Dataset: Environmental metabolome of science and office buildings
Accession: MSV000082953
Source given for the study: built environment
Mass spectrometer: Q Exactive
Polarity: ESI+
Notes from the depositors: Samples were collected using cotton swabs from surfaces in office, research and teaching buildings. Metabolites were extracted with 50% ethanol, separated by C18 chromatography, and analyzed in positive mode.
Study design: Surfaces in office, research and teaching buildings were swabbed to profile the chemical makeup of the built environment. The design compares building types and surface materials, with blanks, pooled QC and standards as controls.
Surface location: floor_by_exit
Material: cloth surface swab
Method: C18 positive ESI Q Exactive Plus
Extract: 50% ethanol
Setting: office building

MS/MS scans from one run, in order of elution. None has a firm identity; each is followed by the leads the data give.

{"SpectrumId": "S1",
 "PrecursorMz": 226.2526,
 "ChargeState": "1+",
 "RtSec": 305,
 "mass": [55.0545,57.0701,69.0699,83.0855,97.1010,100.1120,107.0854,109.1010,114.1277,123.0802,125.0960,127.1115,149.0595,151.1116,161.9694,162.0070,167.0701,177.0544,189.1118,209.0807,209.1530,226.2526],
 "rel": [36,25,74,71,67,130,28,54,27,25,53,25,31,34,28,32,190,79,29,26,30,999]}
Composition C15H32N+; not identified further. This scan alone may not settle the call.

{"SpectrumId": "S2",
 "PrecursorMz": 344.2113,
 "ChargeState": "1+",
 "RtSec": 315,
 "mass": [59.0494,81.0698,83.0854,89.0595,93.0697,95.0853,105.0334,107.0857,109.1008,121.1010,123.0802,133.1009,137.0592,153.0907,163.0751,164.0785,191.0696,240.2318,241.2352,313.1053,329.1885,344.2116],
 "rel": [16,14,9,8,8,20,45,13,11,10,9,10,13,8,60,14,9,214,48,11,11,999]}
Small ions: 109.1008 C8H13+, 107.0857 C8H11+, 95.0853 C7H11+, 81.0698 C6H9+, 59.0494 C3H7O+.

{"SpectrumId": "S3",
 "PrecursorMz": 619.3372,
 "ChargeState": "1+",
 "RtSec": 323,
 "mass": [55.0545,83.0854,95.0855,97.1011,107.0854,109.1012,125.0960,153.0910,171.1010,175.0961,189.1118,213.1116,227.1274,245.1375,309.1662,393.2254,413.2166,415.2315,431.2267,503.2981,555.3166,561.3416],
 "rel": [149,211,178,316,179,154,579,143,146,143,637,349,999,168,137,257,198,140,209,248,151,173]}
Small ions: 171.1010 C9H15O3+, 153.0910 C9H13O2+, 125.0960 C8H13O+, 109.1012 C8H13+, 107.0854 C8H11+, 97.1011 C7H13+, 95.0855 C7H11+, 83.0854 C6H11+, 55.0545 C4H7+. Formula candidates: C36H47N2O7+ (87% of fragment height).

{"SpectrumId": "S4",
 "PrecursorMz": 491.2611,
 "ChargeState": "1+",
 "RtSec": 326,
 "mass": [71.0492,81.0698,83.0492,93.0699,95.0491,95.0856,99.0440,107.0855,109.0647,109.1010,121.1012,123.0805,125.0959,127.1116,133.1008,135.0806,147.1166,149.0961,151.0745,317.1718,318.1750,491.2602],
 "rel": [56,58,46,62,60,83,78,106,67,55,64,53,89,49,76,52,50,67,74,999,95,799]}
Small ions: 149.0961 C10H13O+, 135.0806 C9H11O+, 133.1008 C10H13+, 125.0959 C8H13O+, 123.0805 C8H11O+, 121.1012 C9H13+, 109.1010 C8H13+, 109.0647 C7H9O+, 107.0855 C8H11+, 99.0440 C5H7O2+, 95.0856 C7H11+, 95.0491 C6H7O+, 93.0699 C7H9+, 81.0698 C6H9+, 71.0492 C4H7O+. Formula candidates: C25H40NaO8+ (90% of fragment height).

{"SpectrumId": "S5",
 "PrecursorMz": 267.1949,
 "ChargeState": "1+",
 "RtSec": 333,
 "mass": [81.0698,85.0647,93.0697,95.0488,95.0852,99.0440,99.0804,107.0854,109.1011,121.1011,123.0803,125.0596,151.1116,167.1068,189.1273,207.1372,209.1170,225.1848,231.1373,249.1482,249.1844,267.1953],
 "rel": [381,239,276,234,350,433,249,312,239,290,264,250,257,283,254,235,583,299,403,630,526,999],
 "ann": ["C6H9+","C5H9O+","C7H9+","C6H7O+","C7H11+","C5H7O2+","C6H11O+","C8H11+","C8H13+","C9H13+","C8H11O+","C7H9O2+","C10H15O+","C10H15O2+","C13H17O+ (loss of C3H10O2)","C13H19O2+ (loss of C3H8O)","C12H17O3+ (loss of C4H10)","C14H25O2+ (loss of C2H2O)","","","C16H25O2+ (loss of H2O)","precursor"]}
Composition C16H27O3+; not identified further.

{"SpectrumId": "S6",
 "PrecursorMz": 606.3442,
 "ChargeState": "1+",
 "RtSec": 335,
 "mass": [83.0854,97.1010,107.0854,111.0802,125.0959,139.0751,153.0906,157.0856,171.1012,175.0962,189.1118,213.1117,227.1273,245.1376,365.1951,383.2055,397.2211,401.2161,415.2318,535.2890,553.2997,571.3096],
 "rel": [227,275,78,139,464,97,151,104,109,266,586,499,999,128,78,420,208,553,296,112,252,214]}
Small ions: 171.1012 C9H15O3+, 157.0856 C8H13O3+, 125.0959 C8H13O+, 111.0802 C7H11O+, 107.0854 C8H11+, 97.1010 C7H13+, 83.0854 C6H11+.

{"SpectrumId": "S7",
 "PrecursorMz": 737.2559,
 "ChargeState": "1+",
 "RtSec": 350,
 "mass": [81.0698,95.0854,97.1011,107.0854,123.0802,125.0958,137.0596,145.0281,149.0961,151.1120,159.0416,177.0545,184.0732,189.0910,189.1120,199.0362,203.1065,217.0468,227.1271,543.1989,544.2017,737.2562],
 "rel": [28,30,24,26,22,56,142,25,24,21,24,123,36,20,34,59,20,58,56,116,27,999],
 "ann": ["C6H9+","C7H11+","C7H13+","C8H11+","C8H11O+","C8H13O+","C8H9O2+","C9H5O2+","C10H13O+","C10H15O+","C8H8NaO2+","C10H9O3+","C9H12O4+•","C12H13O2+","C9H17O4+","C10H8NaO3+","C13H15O2+","C10H10NaO4+","C12H19O4+","","","precursor"]}
[M+Na]+ of C40H42O12; a weak lead is COc1cc(C=CC(=O)OCC(Cc2ccc(O)c(OC)c2)C(COC(=O)C=Cc2ccc(O)c(OC)c2)Cc2ccc(O)c(OC)c2)ccc1O or something close to it.
Possible structures for C40H42O12 [M+Na]+ (probability): 0.35 COc1cc(C=CC(=O)OCC(Cc2ccc(O)c(OC)c2)C(COC(=O)C=Cc2ccc(O)c(OC)c2)Cc2ccc(O)c(OC)c2)ccc1O | 0.65 something else

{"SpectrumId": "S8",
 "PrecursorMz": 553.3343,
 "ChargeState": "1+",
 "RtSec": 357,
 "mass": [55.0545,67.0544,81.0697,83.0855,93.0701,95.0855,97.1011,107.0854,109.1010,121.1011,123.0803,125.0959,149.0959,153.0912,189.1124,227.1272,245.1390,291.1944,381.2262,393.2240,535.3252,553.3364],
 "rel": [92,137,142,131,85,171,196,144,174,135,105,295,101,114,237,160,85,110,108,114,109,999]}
Small ions: 153.0912 C9H13O2+, 149.0959 C10H13O+, 125.0959 C8H13O+, 123.0803 C8H11O+, 121.1011 C9H13+, 109.1010 C8H13+, 107.0854 C8H11+, 97.1011 C7H13+, 95.0855 C7H11+, 93.0701 C7H9+, 83.0855 C6H11+, 81.0697 C6H9+, 67.0544 C5H7+, 55.0545 C4H7+. Formula candidates: C28H50NaO9+ (96% of fragment height).
